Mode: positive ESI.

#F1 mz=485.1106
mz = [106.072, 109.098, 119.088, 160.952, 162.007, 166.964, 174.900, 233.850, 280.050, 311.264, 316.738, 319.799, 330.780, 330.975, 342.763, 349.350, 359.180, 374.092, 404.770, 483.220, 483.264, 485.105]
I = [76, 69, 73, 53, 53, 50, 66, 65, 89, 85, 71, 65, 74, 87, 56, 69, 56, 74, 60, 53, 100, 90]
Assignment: Best ion formula, uncertain: C23H21F3N2NaO3S+. This ion alone may not settle the call. Much of the strong signal is not assigned to this ion. Eluted at 403 s.

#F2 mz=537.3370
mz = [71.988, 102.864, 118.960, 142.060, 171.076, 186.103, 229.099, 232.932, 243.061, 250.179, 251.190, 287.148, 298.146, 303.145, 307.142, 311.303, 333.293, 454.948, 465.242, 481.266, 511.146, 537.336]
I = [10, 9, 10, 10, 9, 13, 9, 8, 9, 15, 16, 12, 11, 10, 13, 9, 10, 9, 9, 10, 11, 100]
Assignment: Best ion formula, uncertain: C28H50NaO8+. This scan alone may not settle the call. Eluted at 353 s.

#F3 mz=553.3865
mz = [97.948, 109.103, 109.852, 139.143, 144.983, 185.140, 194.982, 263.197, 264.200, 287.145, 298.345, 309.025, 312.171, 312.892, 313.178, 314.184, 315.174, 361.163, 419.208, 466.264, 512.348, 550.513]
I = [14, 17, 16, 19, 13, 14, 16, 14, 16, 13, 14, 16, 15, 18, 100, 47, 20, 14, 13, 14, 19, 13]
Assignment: Best ion formula, uncertain: C30H58NaO5S+. This ion alone may not settle the call. Much of the strong signal is not assigned to this ion. Eluted at 411 s.

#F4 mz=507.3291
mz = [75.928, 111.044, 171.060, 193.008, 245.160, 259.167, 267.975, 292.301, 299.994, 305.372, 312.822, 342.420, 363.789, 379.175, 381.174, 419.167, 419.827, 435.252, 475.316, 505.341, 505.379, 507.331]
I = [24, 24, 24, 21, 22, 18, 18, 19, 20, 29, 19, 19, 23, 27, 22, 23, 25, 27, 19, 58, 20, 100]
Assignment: Best ion formula, uncertain: C29H47O7+. This scan alone may not settle the call. Much of the strong signal is not assigned to this ion. Eluted at 378 s.

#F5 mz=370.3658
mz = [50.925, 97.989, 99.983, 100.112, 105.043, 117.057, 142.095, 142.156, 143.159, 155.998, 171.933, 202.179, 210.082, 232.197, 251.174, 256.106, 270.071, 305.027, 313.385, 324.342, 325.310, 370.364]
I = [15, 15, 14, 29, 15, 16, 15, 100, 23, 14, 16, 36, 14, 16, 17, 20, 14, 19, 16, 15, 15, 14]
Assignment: Best ion formula, uncertain: C23H48NO2+. This scan alone may not settle the call. Much of the strong signal is not assigned to this ion. Eluted at 361 s.

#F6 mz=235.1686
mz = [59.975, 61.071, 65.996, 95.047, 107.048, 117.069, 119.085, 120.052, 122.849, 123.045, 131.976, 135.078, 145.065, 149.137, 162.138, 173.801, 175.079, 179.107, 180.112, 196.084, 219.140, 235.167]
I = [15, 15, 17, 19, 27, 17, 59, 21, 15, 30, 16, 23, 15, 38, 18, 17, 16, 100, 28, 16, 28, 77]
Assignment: Best ion formula, uncertain: C15H23O2+. Eluted at 352 s.

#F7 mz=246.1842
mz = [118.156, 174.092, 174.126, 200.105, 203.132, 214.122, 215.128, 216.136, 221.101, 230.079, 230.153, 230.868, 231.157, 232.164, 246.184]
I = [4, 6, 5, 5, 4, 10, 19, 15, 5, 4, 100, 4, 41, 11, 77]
ann = ["", "C11H12NO+ (C5H12 lost)", "C12H16N+ (C4H8O lost)", "", "", "", "", "C14H18NO+ (C2H6 lost)", "", "", "C15H20NO+ (CH4 lost)", "", "", "", "C16H24NO+ (precursor)"]
Assignment: Best ion formula, uncertain: C16H24NO+. Eluted at 388 s.

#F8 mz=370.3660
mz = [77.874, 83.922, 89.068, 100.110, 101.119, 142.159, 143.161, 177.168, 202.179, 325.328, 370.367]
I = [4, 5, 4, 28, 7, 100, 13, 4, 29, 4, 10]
ann = ["", "", "", "C6H14N+", "", "C9H20N+", "", "", "C11H24NO2+", "", "C23H48NO2+ (precursor)"]
Assignment: Best ion formula, uncertain: C23H48NO2+. This scan alone may not settle the call. Eluted at 359 s.

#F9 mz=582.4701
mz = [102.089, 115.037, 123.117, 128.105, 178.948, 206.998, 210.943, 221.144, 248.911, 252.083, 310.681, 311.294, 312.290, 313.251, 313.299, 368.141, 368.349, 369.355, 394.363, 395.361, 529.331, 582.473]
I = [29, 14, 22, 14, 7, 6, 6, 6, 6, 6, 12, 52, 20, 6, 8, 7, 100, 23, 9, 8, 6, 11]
ann = ["C5H12NO+", "C5H7O3+", "C9H15+", "", "", "", "", "", "", "", "", "C20H39O2+", "C19H38NO2+", "C22H33O+", "", "", "C23H46NO2+", "", "C25H48NO2+", "", "", "C34H64NO6+ (precursor)"]
Assignment: Best ion formula, uncertain: C34H64NO6+. This scan alone may not settle the call. Eluted at 409 s.

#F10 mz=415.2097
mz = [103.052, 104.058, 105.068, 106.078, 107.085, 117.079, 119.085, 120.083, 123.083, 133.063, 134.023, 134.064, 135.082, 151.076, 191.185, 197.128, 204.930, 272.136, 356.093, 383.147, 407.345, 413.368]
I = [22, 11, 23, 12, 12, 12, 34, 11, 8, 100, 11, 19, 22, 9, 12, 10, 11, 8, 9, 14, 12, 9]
ann = ["", "", "", "", "C8H11+", "", "", "", "", "", "", "", "", "C9H11O2+", "", "", "", "", "", "", "", ""]
Assignment: Ion C22H32NaO6+, likely [M+Na]+ of C22H32O6; structure open. This scan alone may not settle the call. Eluted at 328 s.
Chance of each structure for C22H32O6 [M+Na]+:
  CC(=O)OCC(=CC(=O)O)CCC1C(C=O)=CC(O)C2C(C)(C)CCCC12C (24%)
  other (76%)

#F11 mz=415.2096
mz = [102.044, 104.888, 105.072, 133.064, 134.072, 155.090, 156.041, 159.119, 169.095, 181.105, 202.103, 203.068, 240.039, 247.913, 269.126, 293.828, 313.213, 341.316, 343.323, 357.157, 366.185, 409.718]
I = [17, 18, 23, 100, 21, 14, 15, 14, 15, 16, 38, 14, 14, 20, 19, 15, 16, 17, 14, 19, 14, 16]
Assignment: Best ion formula, uncertain: C24H31O6+. This scan alone may not settle the call. Much of the strong signal is not assigned to this ion. Eluted at 340 s.

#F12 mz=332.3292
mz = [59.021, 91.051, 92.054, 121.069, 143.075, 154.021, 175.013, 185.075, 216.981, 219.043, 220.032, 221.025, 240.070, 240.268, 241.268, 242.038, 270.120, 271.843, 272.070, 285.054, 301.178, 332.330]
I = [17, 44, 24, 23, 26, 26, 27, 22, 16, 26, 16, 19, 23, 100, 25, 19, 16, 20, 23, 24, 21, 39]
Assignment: Tentatively Benzyl-dimethyl-tetradecylammonium, CCCCCCCCCCCCCC[N+](C)(C)Cc1ccccc1 or a related isomer (C23H42N, [M]+). Much of the strong signal is not assigned to this ion. Eluted at 353 s.

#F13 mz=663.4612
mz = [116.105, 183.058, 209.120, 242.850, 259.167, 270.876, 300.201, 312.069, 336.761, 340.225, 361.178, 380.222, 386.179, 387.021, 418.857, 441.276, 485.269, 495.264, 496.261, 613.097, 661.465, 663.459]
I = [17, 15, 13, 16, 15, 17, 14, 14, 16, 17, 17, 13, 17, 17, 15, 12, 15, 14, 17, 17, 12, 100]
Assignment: Best ion formula, uncertain: C42H64O4P+. This scan alone may not settle the call. Much of the strong signal is not assigned to this ion. Eluted at 398 s.

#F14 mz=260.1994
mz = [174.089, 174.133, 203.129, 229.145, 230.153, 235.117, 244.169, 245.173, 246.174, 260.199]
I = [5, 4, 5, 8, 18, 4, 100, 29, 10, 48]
ann = ["C11H12NO+ (C6H14 lost)", "", "", "", "C15H20NO+ (C2H6 lost)", "", "C16H22NO+ (CH4 lost)", "", "", "C17H26NO+ (precursor)"]
Assignment: Ion C17H26NO+, likely [M+H]+ of C17H25NO; structure open. Eluted at 407 s.

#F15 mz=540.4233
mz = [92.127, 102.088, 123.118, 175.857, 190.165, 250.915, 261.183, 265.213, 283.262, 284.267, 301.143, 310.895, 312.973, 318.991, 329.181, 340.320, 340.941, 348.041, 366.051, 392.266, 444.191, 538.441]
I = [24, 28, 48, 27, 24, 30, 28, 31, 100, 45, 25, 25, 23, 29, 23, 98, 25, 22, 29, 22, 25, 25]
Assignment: Best ion formula, uncertain: C31H58NO6+. This scan alone may not settle the call. Much of the strong signal is not assigned to this ion. Eluted at 368 s.

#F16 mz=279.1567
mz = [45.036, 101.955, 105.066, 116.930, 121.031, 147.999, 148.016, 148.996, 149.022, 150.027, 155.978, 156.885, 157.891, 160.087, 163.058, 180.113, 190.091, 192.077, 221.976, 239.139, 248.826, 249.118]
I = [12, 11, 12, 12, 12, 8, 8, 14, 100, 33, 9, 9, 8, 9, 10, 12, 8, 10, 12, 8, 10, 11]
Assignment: Best ion formula, uncertain: C16H23O4+. Much of the strong signal is not assigned to this ion. Eluted at 372 s.

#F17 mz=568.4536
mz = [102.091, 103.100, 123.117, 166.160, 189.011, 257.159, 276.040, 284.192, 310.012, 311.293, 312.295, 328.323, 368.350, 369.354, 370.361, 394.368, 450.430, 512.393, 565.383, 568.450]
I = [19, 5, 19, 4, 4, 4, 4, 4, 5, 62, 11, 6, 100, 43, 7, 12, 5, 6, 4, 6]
ann = ["C5H12NO+", "", "C9H15+", "C11H20N+", "", "", "", "", "", "C20H39O2+", "", "C20H42NO2+", "C23H46NO2+", "", "", "C25H48NO2+", "C29H56NO2+", "C29H54NO6+ (C4H8 lost)", "", "C33H62NO6+ (precursor)"]
Assignment: Ion C33H62NO6+, likely [M+H]+ of C33H61NO6; structure open. Eluted at 390 s.
Chance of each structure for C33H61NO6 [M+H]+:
  CCCCCCCCCCCCCCCCCC(=O)OCCN1C(C)(C)CC(OC(=O)CCC(=O)O)CC1(C)C (in silico) (21%)
  other (79%)

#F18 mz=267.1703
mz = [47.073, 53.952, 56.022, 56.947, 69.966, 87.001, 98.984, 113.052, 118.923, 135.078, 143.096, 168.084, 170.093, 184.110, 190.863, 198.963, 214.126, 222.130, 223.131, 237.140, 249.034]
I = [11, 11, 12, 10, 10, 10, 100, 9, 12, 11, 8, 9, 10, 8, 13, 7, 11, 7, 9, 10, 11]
ann = ["", "", "", "", "", "", "H4O4P+", "", "", "C9H11O+", "", "", "", "", "", "", "", "", "", "", ""]
Assignment: Ion C12H28O4P+, likely [M+H]+ of C12H27O4P; structure open. Likely class: Organic phosphoric acids and derivatives. This scan alone may not settle the call. Eluted at 342 s.

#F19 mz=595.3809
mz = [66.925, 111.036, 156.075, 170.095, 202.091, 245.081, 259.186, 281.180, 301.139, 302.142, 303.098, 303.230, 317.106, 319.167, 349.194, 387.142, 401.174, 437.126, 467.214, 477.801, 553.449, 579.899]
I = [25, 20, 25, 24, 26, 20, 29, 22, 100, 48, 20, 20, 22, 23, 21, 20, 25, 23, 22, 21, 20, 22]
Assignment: Best ion formula, uncertain: C33H55O9+. This scan alone may not settle the call. Much of the strong signal is not assigned to this ion. Eluted at 375 s.

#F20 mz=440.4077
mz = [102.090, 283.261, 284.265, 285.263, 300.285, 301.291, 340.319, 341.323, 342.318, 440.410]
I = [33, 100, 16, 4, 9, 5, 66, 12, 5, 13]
ann = ["C5H12NO+", "C18H35O2+", "", "", "C18H38NO2+", "", "C21H42NO2+", "", "C24H40N+ (C3H14O3 lost)", "C27H54NO3+ (precursor)"]
Assignment: Ion C27H54NO3+, likely [M+H]+ of C27H53NO3; structure open. Likely class: Fatty Acyls. This scan alone may not settle the call. Eluted at 359 s.
Chance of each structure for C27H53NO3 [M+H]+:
  CCCCCCCCCCCCCCCC(=O)OCCN1C(C)(C)CC(O)CC1(C)C (in silico) (19%)
  other (81%)

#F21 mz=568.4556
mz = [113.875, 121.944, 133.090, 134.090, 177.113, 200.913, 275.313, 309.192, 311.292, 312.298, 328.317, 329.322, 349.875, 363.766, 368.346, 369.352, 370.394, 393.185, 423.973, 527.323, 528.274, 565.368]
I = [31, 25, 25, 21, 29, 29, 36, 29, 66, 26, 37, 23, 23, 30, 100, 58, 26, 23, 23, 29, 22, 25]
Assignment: Best ion formula, uncertain: C33H62NO6+. This scan alone may not settle the call. Much of the strong signal is not assigned to this ion. Eluted at 393 s.

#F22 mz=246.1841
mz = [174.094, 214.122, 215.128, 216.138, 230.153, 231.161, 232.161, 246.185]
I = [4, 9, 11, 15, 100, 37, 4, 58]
ann = ["", "", "", "C14H18NO+ (C2H6 lost)", "C15H20NO+ (CH4 lost)", "", "", "C16H24NO+ (precursor)"]
Assignment: Ion C16H24NO+, likely [M+H]+ of C16H23NO; structure open. Eluted at 389 s.

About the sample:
MS platform: maXis
Sample metadata: run type: standard; dose: 10 µM; extract: methanol
Dataset: NIH Pharmacologically Active Library
Accession: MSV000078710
